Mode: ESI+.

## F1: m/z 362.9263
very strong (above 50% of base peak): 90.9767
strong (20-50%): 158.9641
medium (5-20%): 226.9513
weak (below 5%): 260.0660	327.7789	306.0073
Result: Likely salt cluster ion: C5H5O10Na6+. Estimated probability 0.94. It comes off at 0.3 min.

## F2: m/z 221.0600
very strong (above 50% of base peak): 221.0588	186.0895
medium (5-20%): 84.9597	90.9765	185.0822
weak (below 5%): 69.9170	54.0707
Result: Ion C10H10ClN4+, likely [M+H]+ of C10H9ClN4; structure open. Estimated probability 0.78. It comes off at 0.8 min.
Peaks: 185.0822: C10H9N4+; 186.0895: C10H10N4+•; 221.0588: C10H10ClN4+ (precursor)

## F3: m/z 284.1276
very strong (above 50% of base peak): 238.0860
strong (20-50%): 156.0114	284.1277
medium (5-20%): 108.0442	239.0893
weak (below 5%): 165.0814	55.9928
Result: Ion C17H18NO3+, likely [M+H]+ of C17H17NO3; structure open. Estimated probability 0.77. It comes off at 3.2 min.
Peaks: 108.0442: C6H6NO+; 238.0860: C15H12NO2+; 284.1277: C17H18NO3+ (precursor)

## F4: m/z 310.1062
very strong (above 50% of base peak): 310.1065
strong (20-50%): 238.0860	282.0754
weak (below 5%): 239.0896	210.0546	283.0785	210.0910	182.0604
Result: Tentative composition C18H16NO4+. Estimated probability 0.58. It comes off at 2.5 min.
Peaks: 210.0546: C13H8NO2+; 238.0860: C15H12NO2+; 282.0754: C16H12NO4+; 310.1065: C18H16NO4+ (precursor)

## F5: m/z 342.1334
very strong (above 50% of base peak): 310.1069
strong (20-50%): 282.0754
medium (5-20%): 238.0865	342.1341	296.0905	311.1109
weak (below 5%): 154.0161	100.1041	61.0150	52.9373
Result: Tentative composition C19H20NO5+. Estimated probability 0.60. It comes off at 3.2 min.
Peaks: 238.0865: C15H12NO2+; 282.0754: C16H12NO4+; 296.0905: C17H14NO4+; 310.1069: C18H16NO4+; 342.1341: C19H20NO5+ (precursor)

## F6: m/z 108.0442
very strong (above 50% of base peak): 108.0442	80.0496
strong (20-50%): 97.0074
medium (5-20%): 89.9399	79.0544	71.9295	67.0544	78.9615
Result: Ion C6H6NO+, likely [M+H]+ of C6H5NO; structure open. Estimated probability 0.84. It comes off at 3.0 min.
Peaks: 80.0496: C5H6N+; 108.0442: C6H6NO+ (precursor)
Ranked candidates: Pyridine-3-carbaldehyde, O=Cc1cccnc1 as [M+H]+ (0.18); 5-(hydroxymethyl)-1H-pyrrole-2-carbaldehyde, O=Cc1ccc(CO)[nH]1 as [M+H-H2O]+ (0.03); 3-(hydroxymethyl)-1H-pyrrole-2-carbaldehyde, O=Cc1[nH]ccc1CO as [M+H-H2O]+ (0.03); other (0.76)

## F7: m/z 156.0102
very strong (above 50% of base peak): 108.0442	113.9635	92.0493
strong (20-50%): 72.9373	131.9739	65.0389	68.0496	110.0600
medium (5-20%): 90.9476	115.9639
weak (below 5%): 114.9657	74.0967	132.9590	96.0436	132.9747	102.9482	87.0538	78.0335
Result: Ion C6H6NO2S+, likely [M+H]+ of C6H5NO2S; structure open. Estimated probability 0.85. It comes off at 2.4 min.
Peaks: 65.0389: C5H5+; 68.0496: C4H6N+; 92.0493: C6H6N+; 108.0442: C6H6NO+; 113.9635: C3NO2S+

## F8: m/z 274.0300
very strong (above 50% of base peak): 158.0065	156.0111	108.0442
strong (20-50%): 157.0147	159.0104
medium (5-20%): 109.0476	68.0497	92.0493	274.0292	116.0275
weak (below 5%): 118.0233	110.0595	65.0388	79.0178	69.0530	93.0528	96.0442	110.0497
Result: No annotation. It comes off at 2.5 min.

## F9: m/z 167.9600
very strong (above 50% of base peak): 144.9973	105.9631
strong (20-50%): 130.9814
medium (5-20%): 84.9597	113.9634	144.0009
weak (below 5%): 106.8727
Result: Reads as inorganic or metal-containing ion. Estimated probability 0.80. It comes off at 0.3 min.

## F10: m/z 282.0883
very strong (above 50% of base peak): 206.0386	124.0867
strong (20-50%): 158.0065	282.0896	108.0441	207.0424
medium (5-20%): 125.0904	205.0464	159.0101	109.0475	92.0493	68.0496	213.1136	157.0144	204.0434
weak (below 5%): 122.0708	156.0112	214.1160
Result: No confident match or formula. It comes off at 2.4 min.

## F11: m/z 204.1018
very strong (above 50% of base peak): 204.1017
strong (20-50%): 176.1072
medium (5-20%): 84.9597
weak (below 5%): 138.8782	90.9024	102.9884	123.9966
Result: Tentative composition C12H14NO2+. Estimated probability 0.88. It comes off at 0.8 min.
Peaks: 176.1072: C11H14NO+; 204.1017: C12H14NO2+ (precursor)
Ranked candidates for C12H13NO2 [M+H]+: N-(3-methyl-1-oxo-1-phenylbut-2-en-2-yl)formamide, CC(C)=C(NC=O)C(=O)c1ccccc1 (0.12); other (0.88)

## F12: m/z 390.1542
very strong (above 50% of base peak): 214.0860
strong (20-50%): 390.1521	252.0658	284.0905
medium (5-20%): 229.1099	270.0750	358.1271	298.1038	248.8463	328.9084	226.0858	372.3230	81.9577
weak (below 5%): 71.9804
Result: Ion C20H24NO7+, likely [M+H]+ of C20H23NO7; structure open. Estimated probability 0.74. It comes off at 2.8 min.
Peaks: 214.0860: C13H12NO2+; 226.0858: C14H12NO2+; 229.1099: C14H15NO2+•; 270.0750: C15H12NO4+; 284.0905: C16H14NO4+; 358.1271: C19H20NO6+; 390.1521: C20H24NO7+ (precursor)

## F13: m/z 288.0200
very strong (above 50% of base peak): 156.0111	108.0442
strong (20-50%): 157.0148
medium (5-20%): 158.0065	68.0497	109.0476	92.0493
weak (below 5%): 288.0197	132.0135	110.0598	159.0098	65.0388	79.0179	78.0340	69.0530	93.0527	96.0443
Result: Tentatively Cc1onc(NS(=O)(=O)c2ccc(N)cc2)c1Cl (C10H10ClN3O3S, [M+H]+). Estimated probability 0.67. It comes off at 2.8 min.
Peaks: 68.0497: C4H6N+; 92.0493: C6H6N+; 108.0442: C6H6NO+; 156.0111: C6H6NO2S+; 288.0197: C10H11ClN3O3S+ (precursor)
Ranked candidates for C10H10ClN3O3S [M+H]+: Cc1onc(NS(=O)(=O)c2ccc(N)cc2)c1Cl (0.67); other (0.33)

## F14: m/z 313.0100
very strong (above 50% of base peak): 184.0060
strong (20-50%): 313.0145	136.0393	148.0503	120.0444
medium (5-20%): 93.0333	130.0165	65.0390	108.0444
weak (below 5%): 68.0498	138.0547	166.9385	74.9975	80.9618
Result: No confident match or formula. It comes off at 2.9 min.

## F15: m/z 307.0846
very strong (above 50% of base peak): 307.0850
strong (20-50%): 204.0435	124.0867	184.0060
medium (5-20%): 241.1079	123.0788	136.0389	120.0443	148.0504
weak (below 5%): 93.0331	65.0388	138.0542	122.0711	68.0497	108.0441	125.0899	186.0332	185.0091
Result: Likely Cc1cc(C)nc(NS(=O)(=O)c2ccc(NC=O)cc2)n1 (C13H14N4O3S, [M+H]+). Estimated probability 0.73. It comes off at 2.4 min.
Peaks: 65.0388: C5H5+; 68.0497: C4H6N+; 93.0331: C6H5O+; 108.0441: C6H6NO+; 120.0443: C7H6NO+; 122.0711: C6H8N3+; 123.0788: C6H9N3+•; 124.0867: C6H10N3+; 136.0389: C7H6NO2+; 138.0542: C7H8NO2+; 148.0504: C7H6N3O+; 184.0060: C7H6NO3S+; 204.0435: C6H10N3O3S+; 241.1079: C13H13N4O+; 307.0850: C13H15N4O3S+ (precursor)
Ranked candidates for C13H14N4O3S [M+H]+: Cc1cc(C)nc(NS(=O)(=O)c2ccc(NC=O)cc2)n1 (0.73); other (0.27)

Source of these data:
Species named by the depositors: Mus musculus
Instrument: Q Exactive
Preparation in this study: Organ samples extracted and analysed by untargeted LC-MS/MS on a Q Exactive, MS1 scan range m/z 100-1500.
Title: ABX 3D Mouse Plates 22-28
